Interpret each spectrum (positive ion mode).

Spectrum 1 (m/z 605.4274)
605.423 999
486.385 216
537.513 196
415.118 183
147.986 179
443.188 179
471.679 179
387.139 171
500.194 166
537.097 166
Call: Tentative composition C30H62NaO10+. Another ion of the same compound would help confirm this. Some main peaks are unassigned, so the spectrum may be mixed. It comes off at 384 s.

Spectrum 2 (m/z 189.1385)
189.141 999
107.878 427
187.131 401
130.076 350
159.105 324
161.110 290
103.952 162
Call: Tentative composition C12H17N2+. Some main peaks are unassigned, so the spectrum may be mixed. It comes off at 388 s.

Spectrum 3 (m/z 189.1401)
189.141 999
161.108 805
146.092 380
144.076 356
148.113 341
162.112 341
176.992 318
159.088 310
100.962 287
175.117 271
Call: Tentative composition C12H17N2+. This scan alone may not settle the call. It comes off at 398 s.

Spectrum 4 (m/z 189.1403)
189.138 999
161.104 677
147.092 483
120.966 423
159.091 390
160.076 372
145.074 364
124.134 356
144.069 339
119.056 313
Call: Tentative composition C12H17N2+. This scan alone may not settle the call. Some main peaks are unassigned, so the spectrum may be mixed. It comes off at 401 s.

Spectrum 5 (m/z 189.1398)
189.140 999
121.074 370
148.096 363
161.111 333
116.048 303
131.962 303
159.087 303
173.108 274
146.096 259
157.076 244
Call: Tentative composition C12H17N2+. This scan alone may not settle the call. Some main peaks are unassigned, so the spectrum may be mixed. It comes off at 405 s.

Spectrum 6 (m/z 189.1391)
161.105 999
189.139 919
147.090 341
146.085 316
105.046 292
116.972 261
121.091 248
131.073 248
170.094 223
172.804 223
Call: Ion C12H17N2+, likely [M+H]+ of C12H16N2; structure open. Some main peaks are unassigned, so the spectrum may be mixed. It comes off at 408 s.

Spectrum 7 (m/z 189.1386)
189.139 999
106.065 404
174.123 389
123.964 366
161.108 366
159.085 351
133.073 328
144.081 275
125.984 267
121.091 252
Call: Tentative composition C12H17N2+. It comes off at 420 s.

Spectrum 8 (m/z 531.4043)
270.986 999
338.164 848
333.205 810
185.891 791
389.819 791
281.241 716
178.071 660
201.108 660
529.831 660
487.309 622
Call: Tentative composition C33H55O5+. This scan alone may not settle the call. Some main peaks are unassigned, so the spectrum may be mixed. It comes off at 421 s.

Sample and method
Acquired on: maXis
This injection: run type: standard; material: natural product library compound MLS000737867; method: Bruker maXis qTOF, positive ESI, C18 reversed phase LC-MS/MS
Project: NIH Natural Products Library
